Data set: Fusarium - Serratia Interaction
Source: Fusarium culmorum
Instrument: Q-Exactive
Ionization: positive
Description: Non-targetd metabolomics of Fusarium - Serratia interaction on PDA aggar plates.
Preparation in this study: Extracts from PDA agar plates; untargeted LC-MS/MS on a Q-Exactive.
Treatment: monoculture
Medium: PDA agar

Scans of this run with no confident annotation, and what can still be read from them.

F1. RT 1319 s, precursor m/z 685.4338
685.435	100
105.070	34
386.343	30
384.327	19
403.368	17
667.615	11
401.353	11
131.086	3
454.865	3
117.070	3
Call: [M+Na]+ of C42H63O4P, probably Tris(2,4-di-tert-butylphenyl)phosphate, CC(C)(C)c1ccc(OP(=O)(Oc2ccc(C(C)(C)C)cc2C(C)(C)C)Oc2ccc(C(C)(C)C)cc2C(C)(C)C)c(C(C)(C)C)c1. This ion alone may not settle the call.
Annotated peaks: 685.435 C42H63NaO4P+ precursor; 131.086 C10H11+; 117.070 C9H9+; 105.070 C8H9+

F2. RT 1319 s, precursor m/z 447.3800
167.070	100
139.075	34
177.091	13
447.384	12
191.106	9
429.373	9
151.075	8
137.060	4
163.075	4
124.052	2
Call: Best ion formula, uncertain: C29H51O3+.
Annotated peaks: 447.384 C29H51O3+ precursor; 429.373 C29H49O2+ loss of H2O; 191.106 C12H15O2+; 177.091 C11H13O2+; 167.070 C9H11O3+; 151.075 C9H11O2+; 139.075 C8H11O2+; 137.060 C8H9O2+
Chance of each structure for C29H50O3 [M+H]+: 3-henicosyl-5-methoxy-2-methylcyclohexa-2,5-diene-1,4-dione, CCCCCCCCCCCCCCCCCCCCCC1=C(C)C(=O)C=C(OC)C1=O, p=38%; CCC(C)CC(C)CC(C)CC(C)CCCCCCCCC1=C(C)C(=O)C=C(OC)C1=O, p=8%; CCCC(C)CC(C)CC(C)CC(C)CCCCCCCC1=C(C)C(=O)C=C(OC)C1=O, p=7%; none of these, p=47%

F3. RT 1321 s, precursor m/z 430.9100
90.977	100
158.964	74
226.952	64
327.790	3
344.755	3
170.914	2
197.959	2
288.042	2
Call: Reads as inorganic or metal-containing ion.

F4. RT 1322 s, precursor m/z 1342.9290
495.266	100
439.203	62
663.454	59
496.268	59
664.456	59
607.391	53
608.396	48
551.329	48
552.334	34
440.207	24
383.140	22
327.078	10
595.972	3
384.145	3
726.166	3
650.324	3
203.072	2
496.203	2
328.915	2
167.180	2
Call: Best ion formula, uncertain: C84H130NO8P2+. This ion alone may not settle the call. Some main peaks are unassigned, so the spectrum may be mixed.

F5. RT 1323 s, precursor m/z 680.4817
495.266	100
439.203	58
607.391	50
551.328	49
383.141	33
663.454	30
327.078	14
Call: [M+NH4]+ of C42H63O4P, probably Tris(2,4-di-tert-butylphenyl)phosphate, CC(C)(C)c1ccc(OP(=O)(Oc2ccc(C(C)(C)C)cc2C(C)(C)C)Oc2ccc(C(C)(C)C)cc2C(C)(C)C)c(C(C)(C)C)c1. Class: Organic phosphoric acids and derivatives.
Annotated peaks: 663.454 C42H64O4P+ loss of NH3; 607.391 C38H56O4P+ loss of C4H11N; 551.328 C34H48O4P+; 495.266 C30H40O4P+; 439.203 C26H32O4P+; 383.141 C22H24O4P+; 327.078 C18H16O4P+
Chance of each structure for C42H63O4P [M+NH4]+: Tris(2,4-di-tert-butylphenyl)phosphate, CC(C)(C)c1ccc(OP(=O)(Oc2ccc(C(C)(C)C)cc2C(C)(C)C)Oc2ccc(C(C)(C)C)cc2C(C)(C)C)c(C(C)(C)C)c1, p=84%; none of these, p=16%

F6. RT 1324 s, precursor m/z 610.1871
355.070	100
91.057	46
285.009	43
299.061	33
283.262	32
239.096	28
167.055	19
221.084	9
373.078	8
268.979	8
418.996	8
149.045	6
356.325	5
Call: Reads as siloxane background ion.

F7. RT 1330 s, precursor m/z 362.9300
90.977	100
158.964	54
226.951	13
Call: Probably not a sample metabolite as such: salt cluster ion, C2H9O10SNa6+.

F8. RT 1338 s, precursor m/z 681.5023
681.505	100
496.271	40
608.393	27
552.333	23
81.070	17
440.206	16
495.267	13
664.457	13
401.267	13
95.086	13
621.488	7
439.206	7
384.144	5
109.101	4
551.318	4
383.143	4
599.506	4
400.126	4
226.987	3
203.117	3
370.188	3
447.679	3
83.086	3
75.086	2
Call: Best ion formula, uncertain: C41H70NaO6+. This ion alone may not settle the call.

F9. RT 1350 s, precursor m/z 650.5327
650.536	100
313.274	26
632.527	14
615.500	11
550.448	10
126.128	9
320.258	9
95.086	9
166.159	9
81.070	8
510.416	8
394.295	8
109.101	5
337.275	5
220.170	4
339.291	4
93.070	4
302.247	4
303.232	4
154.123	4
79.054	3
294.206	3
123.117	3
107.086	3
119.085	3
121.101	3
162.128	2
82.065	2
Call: Best ion formula, uncertain: C39H72NO6+.
Annotated peaks: 650.536 C39H72NO6+ precursor; 632.527 C39H70NO5+ loss of H2O; 615.500 C39H67O5+ loss of H2O + NH3; 550.448 C33H60NO5+; 510.416 C30H56NO5+; 394.295 C23H40NO4+; 339.291 C21H39O3+; 337.275 C21H37O3+; 320.258 C20H34NO2+; 313.274 C19H37O3+; 303.232 C20H31O2+; 302.247 C20H32NO+; 294.206 C17H28NO3+; 220.170 C14H22NO+; 166.159 C11H20N+; 162.128 C11H16N+; 154.123 C9H16NO+; 126.128 C8H16N+; 123.117 C9H15+; 121.101 C9H13+; 119.085 C9H11+; 109.101 C8H13+; 107.086 C8H11+; 95.086 C7H11+; 93.070 C7H9+; 82.065 C5H8N+; 81.070 C6H9+; 79.054 C6H7+

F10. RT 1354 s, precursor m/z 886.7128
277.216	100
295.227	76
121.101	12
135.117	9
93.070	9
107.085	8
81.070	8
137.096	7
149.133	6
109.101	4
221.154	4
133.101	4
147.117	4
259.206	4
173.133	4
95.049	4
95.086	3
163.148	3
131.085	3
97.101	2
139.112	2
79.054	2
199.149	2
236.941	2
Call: By mass alone: 149.133 C11H17+, 135.117 C10H15+, 121.101 C9H13+, 107.085 C8H11+, 93.070 C7H9+, 81.070 C6H9+.

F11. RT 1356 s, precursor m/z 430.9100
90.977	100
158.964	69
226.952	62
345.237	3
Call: Reads as inorganic or metal-containing ion.

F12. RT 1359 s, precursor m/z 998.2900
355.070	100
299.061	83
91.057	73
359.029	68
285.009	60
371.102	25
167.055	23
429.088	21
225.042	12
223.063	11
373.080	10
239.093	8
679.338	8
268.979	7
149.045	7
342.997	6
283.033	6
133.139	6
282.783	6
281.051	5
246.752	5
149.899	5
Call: Reads as siloxane background ion.

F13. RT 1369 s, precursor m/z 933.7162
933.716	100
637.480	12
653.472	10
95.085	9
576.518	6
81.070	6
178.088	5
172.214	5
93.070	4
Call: Best ion formula, uncertain: C57H98NaO8+.
Annotated peaks: 933.716 C57H98NaO8+ precursor; 653.472 C39H66NaO6+; 95.085 C7H11+; 93.070 C7H9+; 81.070 C6H9+

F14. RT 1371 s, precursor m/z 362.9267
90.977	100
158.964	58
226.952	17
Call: Probably not a sample metabolite as such: salt cluster ion, C5H5O10Na6+.

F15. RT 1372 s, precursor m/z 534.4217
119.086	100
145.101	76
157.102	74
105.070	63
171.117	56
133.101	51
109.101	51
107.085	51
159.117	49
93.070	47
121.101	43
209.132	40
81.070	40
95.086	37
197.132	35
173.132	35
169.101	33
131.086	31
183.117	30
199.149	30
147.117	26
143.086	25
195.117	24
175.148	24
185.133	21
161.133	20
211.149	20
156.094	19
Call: By mass alone: 173.132 C13H17+, 171.117 C13H15+, 169.101 C13H13+, 161.133 C12H17+, 159.117 C12H15+, 157.102 C12H13+, 147.117 C11H15+, 145.101 C11H13+, 143.086 C11H11+, 133.101 C10H13+, 131.086 C10H11+, 121.101 C9H13+, 119.086 C9H11+, 109.101 C8H13+, 107.085 C8H11+, 105.070 C8H9+, 95.086 C7H11+, 93.070 C7H9+, 81.070 C6H9+.

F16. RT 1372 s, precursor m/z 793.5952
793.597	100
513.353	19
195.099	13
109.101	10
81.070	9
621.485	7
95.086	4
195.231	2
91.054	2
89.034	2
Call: Likely formula C48H82O7 ([M+Na]+, ion C48H82NaO7+).
Annotated peaks: 793.597 C48H82NaO7+ precursor; 513.353 C30H50NaO5+; 195.099 C9H16NaO3+; 109.101 C8H13+; 95.086 C7H11+; 91.054 C7H7+; 81.070 C6H9+

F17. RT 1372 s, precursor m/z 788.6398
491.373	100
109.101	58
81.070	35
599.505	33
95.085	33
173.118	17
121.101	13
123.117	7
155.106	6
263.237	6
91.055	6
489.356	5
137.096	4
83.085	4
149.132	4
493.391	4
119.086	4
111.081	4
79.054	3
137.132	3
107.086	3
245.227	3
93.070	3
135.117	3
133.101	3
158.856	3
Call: Likely formula C48H82O7 ([M+NH4]+, ion C48H86NO7+). Class: Glycerolipids.
Annotated peaks: 599.505 C39H67O4+; 491.373 C30H51O5+; 489.356 C30H49O5+; 263.237 C18H31O+; 173.118 C9H17O3+; 155.106 C9H15O2+; 149.132 C11H17+; 137.096 C9H13O+; 123.117 C9H15+; 121.101 C9H13+; 109.101 C8H13+; 95.085 C7H11+; 91.055 C7H7+; 83.085 C6H11+; 81.070 C6H9+
